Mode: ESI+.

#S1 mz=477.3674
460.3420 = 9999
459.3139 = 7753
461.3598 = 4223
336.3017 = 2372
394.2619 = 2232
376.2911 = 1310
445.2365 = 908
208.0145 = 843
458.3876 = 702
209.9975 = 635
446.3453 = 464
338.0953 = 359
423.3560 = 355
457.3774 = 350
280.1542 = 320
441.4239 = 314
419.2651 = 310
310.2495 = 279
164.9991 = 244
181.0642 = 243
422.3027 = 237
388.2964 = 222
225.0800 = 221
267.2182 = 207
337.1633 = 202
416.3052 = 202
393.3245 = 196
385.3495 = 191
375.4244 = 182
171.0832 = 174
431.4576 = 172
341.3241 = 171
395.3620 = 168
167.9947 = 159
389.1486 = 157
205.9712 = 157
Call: Tentative composition C28H49N2O4+. Eluted at 2190 s.

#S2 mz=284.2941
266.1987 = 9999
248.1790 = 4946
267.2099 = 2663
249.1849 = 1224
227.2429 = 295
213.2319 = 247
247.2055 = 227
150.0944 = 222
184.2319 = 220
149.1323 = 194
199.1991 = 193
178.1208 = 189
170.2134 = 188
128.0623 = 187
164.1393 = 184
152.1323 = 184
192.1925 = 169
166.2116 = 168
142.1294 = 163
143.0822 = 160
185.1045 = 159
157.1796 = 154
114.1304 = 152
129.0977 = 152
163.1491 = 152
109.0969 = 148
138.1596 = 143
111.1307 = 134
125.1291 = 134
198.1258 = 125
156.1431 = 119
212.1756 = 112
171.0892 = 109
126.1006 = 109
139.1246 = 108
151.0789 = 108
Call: Tentative composition C18H38NO+. Some main peaks are unassigned, so the spectrum may be mixed. Eluted at 2192 s.

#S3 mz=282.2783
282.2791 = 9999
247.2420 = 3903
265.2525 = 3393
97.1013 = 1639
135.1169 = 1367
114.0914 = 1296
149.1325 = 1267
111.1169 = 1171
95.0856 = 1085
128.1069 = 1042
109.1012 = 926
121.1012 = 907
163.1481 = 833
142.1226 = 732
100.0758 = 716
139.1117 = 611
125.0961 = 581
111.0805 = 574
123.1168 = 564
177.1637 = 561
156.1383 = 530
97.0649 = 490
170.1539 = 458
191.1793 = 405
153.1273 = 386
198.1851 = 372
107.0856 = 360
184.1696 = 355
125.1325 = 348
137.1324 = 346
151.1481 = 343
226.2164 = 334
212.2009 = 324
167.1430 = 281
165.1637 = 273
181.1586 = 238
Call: A weak lead: FA 18:1 amide, C18H35NO, [M+H]+. Estimated probability 0.51. Eluted at 2198 s.
Annotated peaks: m/z 95.0856 C7H11+ loss of C11H25NO; m/z 97.0649 C6H9O+ loss of C12H27N; m/z 97.1013 C7H13+ loss of C11H23NO; m/z 100.0758 C5H10NO+ loss of C13H26; m/z 107.0856 C8H11+ loss of C10H25NO; m/z 109.1012 C8H13+ loss of C10H23NO; m/z 111.0805 C7H11O+ loss of C11H25N; m/z 111.1169 C8H15+ loss of C10H21NO; m/z 114.0914 C6H12NO+ loss of C12H24; m/z 121.1012 C9H13+ loss of C9H23NO; m/z 123.1168 C9H15+ loss of C9H21NO; m/z 125.0961 C8H13O+ loss of C10H23N; m/z 125.1325 C9H17+ loss of C9H19NO; m/z 128.1069 C7H14NO+ loss of C11H22; m/z 135.1169 C10H15+ loss of C8H21NO; m/z 137.1324 C10H17+ loss of C8H19NO; m/z 139.1117 C9H15O+ loss of C9H21N; m/z 142.1226 C8H16NO+ loss of C10H20; m/z 149.1325 C11H17+ loss of C7H19NO; m/z 151.1481 C11H19+ loss of C7H17NO; m/z 153.1273 C10H17O+ loss of C8H19N; m/z 156.1383 C9H18NO+ loss of C9H18; m/z 165.1637 C12H21+ loss of C6H15NO; m/z 167.1430 C11H19O+ loss of C7H17N; m/z 170.1539 C10H20NO+ loss of C8H16; m/z 181.1586 C12H21O+ loss of C6H15N; m/z 184.1696 C11H22NO+ loss of C7H14; m/z 198.1851 C12H24NO+ loss of C6H12; m/z 212.2009 C13H26NO+ loss of C5H10; m/z 226.2164 C14H28NO+ loss of C4H8; m/z 247.2420 C18H31+ loss of H2O + NH3; m/z 265.2525 C18H33O+ loss of NH3; m/z 282.2791 C18H36NO+ precursor

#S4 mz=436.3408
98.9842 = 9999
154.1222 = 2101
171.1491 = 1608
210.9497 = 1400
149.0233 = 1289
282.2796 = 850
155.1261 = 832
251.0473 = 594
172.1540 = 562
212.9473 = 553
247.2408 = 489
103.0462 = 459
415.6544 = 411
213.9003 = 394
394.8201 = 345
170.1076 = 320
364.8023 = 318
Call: Tentative composition C26H46NO4+. This scan alone may not settle the call. Some main peaks are unassigned, so the spectrum may be mixed. Eluted at 2208 s.

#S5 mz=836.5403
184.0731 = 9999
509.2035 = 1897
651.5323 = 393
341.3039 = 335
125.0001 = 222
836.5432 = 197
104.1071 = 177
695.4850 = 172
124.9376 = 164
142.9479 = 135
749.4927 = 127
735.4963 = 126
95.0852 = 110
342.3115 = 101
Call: Probably PS 40:6, C46H78NO10P, as [M+H]+. This scan alone may not settle the call. Estimated probability 0.87. Eluted at 2216 s.
Annotated peaks: m/z 184.0731 C5H15NO4P+; m/z 836.5432 C46H79NO10P+ precursor

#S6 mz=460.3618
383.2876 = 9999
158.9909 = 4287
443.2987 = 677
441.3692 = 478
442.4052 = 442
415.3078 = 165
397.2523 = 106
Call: Ion formula C25H50NO6+; adduct and structure open. This scan alone may not settle the call. Some main peaks are unassigned, so the spectrum may be mixed. Eluted at 2222 s.

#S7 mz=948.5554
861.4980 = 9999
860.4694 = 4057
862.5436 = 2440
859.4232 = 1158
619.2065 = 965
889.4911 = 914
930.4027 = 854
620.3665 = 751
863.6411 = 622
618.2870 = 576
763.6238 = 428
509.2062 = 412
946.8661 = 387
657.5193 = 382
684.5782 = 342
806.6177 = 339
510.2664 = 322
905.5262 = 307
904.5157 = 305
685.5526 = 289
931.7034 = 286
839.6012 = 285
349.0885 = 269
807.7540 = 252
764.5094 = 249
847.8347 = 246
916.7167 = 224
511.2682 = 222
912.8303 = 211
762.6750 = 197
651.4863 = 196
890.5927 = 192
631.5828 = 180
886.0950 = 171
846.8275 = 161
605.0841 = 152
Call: Tentative composition C51H83NO13P+. This ion alone may not settle the call. Eluted at 2238 s.

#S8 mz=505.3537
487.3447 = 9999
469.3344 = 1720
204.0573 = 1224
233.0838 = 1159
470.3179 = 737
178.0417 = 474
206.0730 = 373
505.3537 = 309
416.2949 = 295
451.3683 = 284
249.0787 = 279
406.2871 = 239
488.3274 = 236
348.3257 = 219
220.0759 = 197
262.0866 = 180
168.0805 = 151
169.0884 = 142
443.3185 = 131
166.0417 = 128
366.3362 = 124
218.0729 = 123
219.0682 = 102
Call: Formula candidates: C30H50ClN2O2+ (score 0.20, explains 100%). Mass differences fit H2O to 487.3447, 2 H2O to 469.3344. Eluted at 2240 s.

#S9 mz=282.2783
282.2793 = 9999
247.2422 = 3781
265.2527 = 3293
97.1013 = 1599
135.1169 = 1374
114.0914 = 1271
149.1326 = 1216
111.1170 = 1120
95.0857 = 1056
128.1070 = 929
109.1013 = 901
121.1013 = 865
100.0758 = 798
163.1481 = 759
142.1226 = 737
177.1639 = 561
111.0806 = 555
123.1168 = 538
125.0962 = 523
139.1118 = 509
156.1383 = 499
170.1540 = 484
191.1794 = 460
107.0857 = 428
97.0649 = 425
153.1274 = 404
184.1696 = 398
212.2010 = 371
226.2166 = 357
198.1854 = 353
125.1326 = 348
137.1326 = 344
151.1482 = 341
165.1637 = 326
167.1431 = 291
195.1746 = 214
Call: A weak lead: FA 18:1 amide, C18H35NO, [M+H]+. Estimated probability 0.50. Eluted at 2261 s.
Annotated peaks: m/z 95.0857 C7H11+ loss of C11H25NO; m/z 97.0649 C6H9O+ loss of C12H27N; m/z 97.1013 C7H13+ loss of C11H23NO; m/z 100.0758 C5H10NO+ loss of C13H26; m/z 107.0857 C8H11+ loss of C10H25NO; m/z 109.1013 C8H13+ loss of C10H23NO; m/z 111.0806 C7H11O+ loss of C11H25N; m/z 111.1170 C8H15+ loss of C10H21NO; m/z 114.0914 C6H12NO+ loss of C12H24; m/z 121.1013 C9H13+ loss of C9H23NO; m/z 123.1168 C9H15+ loss of C9H21NO; m/z 125.0962 C8H13O+ loss of C10H23N; m/z 125.1326 C9H17+ loss of C9H19NO; m/z 128.1070 C7H14NO+ loss of C11H22; m/z 135.1169 C10H15+ loss of C8H21NO; m/z 137.1326 C10H17+ loss of C8H19NO; m/z 139.1118 C9H15O+ loss of C9H21N; m/z 142.1226 C8H16NO+ loss of C10H20; m/z 149.1326 C11H17+ loss of C7H19NO; m/z 151.1482 C11H19+ loss of C7H17NO; m/z 153.1274 C10H17O+ loss of C8H19N; m/z 156.1383 C9H18NO+ loss of C9H18; m/z 165.1637 C12H21+ loss of C6H15NO; m/z 167.1431 C11H19O+ loss of C7H17N; m/z 170.1540 C10H20NO+ loss of C8H16; m/z 184.1696 C11H22NO+ loss of C7H14; m/z 195.1746 C13H23O+ loss of C5H13N; m/z 198.1854 C12H24NO+ loss of C6H12; m/z 212.2010 C13H26NO+ loss of C5H10; m/z 226.2166 C14H28NO+ loss of C4H8; m/z 247.2422 C18H31+ loss of H2O + NH3; m/z 265.2527 C18H33O+ loss of NH3; m/z 282.2793 C18H36NO+ precursor

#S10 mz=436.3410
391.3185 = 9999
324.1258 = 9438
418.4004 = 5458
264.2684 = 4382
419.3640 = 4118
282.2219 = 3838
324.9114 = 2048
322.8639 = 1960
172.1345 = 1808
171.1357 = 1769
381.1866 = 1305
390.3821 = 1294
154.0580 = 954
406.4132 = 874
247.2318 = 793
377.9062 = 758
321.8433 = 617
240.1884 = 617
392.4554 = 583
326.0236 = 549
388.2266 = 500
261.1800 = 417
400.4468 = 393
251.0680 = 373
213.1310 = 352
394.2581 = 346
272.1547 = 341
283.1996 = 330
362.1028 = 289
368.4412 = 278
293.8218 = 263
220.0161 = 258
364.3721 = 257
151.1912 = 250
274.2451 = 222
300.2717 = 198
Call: Tentative composition C26H46NO4+. This scan alone may not settle the call. Some main peaks are unassigned, so the spectrum may be mixed. Eluted at 2272 s.

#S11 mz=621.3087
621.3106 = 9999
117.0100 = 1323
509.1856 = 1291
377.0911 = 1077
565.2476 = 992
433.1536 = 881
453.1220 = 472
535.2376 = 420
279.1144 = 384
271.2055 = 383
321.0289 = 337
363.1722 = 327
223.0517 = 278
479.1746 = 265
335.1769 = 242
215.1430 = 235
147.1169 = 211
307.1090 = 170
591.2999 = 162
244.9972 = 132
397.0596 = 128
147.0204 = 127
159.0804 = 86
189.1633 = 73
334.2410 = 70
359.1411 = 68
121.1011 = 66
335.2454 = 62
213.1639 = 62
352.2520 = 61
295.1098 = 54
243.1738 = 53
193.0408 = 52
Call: Tentatively CC(C)(C)c1ccc(OP2OCC3(CO2)COP(=O)(Oc2ccc(C(C)(C)C)cc2C(C)(C)C)OC3)c(C(C)(C)C)c1 (C33H50O7P2, [M+H]+). Estimated probability 0.55. Eluted at 2275 s.
Chance of each structure for C33H50O7P2 [M+H]+: CC(C)(C)c1ccc(OP2OCC3(CO2)COP(=O)(Oc2ccc(C(C)(C)C)cc2C(C)(C)C)OC3)c(C(C)(C)C)c1: 55%; not listed: 45%
Annotated peaks: m/z 121.1011 C9H13+; m/z 147.0204 C5H8O3P+; m/z 147.1169 C11H15+; m/z 159.0804 C11H11O+; m/z 189.1633 C14H21+; m/z 213.1639 C16H21+; m/z 215.1430 C15H19O+; m/z 223.0517 C11H12O3P+; m/z 243.1738 C17H23O+; m/z 244.9972 C5H11O7P2+; m/z 271.2055 C19H27O+; m/z 279.1144 C15H20O3P+; m/z 295.1098 C15H20O4P+; m/z 307.1090 C16H20O4P+; m/z 321.0289 C11H15O7P2+; m/z 335.1769 C19H28O3P+; m/z 359.1411 C20H24O4P+; m/z 363.1722 C20H28O4P+; m/z 377.0911 C15H23O7P2+; m/z 397.0596 C17H19O7P2+; m/z 433.1536 C19H31O7P2+ loss of C14H20; m/z 453.1220 C21H27O7P2+ loss of C12H24; m/z 479.1746 C24H33O6P2+ loss of C9H18O; m/z 509.1856 C25H35O7P2+ loss of C8H16; m/z 535.2376 C28H41O6P2+ loss of C5H10O; m/z 565.2476 C29H43O7P2+ loss of C4H8; m/z 591.2999 C32H49O6P2+ loss of CH2O; m/z 621.3106 C33H51O7P2+ precursor

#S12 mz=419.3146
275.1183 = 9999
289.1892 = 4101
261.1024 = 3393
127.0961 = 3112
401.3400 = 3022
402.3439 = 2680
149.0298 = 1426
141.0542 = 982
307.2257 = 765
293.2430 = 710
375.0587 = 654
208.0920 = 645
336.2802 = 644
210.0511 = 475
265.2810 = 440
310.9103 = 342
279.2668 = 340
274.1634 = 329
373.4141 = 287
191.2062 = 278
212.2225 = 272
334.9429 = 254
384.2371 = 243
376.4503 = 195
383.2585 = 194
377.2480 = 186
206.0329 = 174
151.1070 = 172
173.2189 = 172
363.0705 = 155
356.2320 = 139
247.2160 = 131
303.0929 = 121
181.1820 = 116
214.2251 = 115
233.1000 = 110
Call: Ion formula C26H43O4+; adduct and structure open. This scan alone may not settle the call. Some main peaks are unassigned, so the spectrum may be mixed. Eluted at 2276 s.

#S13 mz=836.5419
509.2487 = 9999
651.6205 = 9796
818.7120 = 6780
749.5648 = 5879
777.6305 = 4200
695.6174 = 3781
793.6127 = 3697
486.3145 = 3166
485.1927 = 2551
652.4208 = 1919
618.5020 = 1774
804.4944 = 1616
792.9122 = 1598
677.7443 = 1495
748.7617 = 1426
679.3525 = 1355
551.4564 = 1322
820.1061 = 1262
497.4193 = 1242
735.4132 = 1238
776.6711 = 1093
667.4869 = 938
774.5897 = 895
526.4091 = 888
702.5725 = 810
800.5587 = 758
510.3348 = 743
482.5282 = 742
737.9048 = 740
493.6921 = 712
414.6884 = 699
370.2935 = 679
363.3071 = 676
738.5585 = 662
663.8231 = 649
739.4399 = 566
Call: Tentative composition C46H79NO10P+. Eluted at 2285 s.

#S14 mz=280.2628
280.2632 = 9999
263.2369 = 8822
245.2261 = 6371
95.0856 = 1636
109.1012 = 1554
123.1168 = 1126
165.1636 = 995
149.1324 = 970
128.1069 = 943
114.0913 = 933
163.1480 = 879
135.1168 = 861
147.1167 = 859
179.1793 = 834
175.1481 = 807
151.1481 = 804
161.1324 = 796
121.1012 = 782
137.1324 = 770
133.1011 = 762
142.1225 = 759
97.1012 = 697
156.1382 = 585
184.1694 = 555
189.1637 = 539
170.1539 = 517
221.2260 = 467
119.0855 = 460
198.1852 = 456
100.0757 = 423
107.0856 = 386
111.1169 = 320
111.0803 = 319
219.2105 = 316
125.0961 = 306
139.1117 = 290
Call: Probably FA 18:2 amide, C18H33NO, as [M+H]+. Estimated probability 0.71. Eluted at 2292 s.
Annotated peaks: m/z 95.0856 C7H11+ loss of C11H23NO; m/z 97.1012 C7H13+ loss of C11H21NO; m/z 100.0757 C5H10NO+ loss of C13H24; m/z 107.0856 C8H11+ loss of C10H23NO; m/z 109.1012 C8H13+ loss of C10H21NO; m/z 114.0913 C6H12NO+ loss of C12H22; m/z 119.0855 C9H11+ loss of C9H23NO; m/z 121.1012 C9H13+ loss of C9H21NO; m/z 123.1168 C9H15+ loss of C9H19NO; m/z 128.1069 C7H14NO+ loss of C11H20; m/z 133.1011 C10H13+ loss of C8H21NO; m/z 135.1168 C10H15+ loss of C8H19NO; m/z 137.1324 C10H17+ loss of C8H17NO; m/z 142.1225 C8H16NO+ loss of C10H18; m/z 147.1167 C11H15+ loss of C7H19NO; m/z 149.1324 C11H17+ loss of C7H17NO; m/z 151.1481 C11H19+ loss of C7H15NO; m/z 156.1382 C9H18NO+ loss of C9H16; m/z 163.1480 C12H19+ loss of C6H15NO; m/z 165.1636 C12H21+ loss of C6H13NO; m/z 170.1539 C10H20NO+ loss of C8H14; m/z 179.1793 C13H23+ loss of C5H11NO; m/z 184.1694 C11H22NO+ loss of C7H12; m/z 198.1852 C12H24NO+ loss of C6H10; m/z 221.2260 C16H29+ loss of C2H5NO; m/z 245.2261 C18H29+ loss of H2O + NH3; m/z 263.2369 C18H31O+ loss of NH3; m/z 280.2632 C18H34NO+ precursor

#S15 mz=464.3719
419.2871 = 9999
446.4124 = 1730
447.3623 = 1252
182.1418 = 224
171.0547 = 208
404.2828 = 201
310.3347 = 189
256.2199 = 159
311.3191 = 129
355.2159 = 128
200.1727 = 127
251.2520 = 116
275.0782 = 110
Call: Ion formula C28H50NO4+; adduct and structure open. This scan alone may not settle the call. Some main peaks are unassigned, so the spectrum may be mixed. Eluted at 2294 s.

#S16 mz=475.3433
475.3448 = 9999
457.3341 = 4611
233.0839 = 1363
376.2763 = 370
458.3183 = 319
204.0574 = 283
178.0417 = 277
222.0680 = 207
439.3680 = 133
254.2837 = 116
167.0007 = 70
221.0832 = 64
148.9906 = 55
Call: Formula candidates: C29H48ClN2O+ (score 0.24, explains 100%). Mass differences fit H2O to 457.3341. Eluted at 2297 s.

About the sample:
Sample origin: Mus musculus
Instrument: LTQ Orbitrap Velos
Preparation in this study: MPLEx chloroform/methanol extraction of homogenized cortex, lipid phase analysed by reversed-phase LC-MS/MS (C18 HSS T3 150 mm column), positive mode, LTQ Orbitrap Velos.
Strain: C57BL/6J
Extract: MPLEx chloroform/methanol, lipid phase
Treatment: West Nile virus E218A mutant
Time: 2 days
Material: brain cortex
Method: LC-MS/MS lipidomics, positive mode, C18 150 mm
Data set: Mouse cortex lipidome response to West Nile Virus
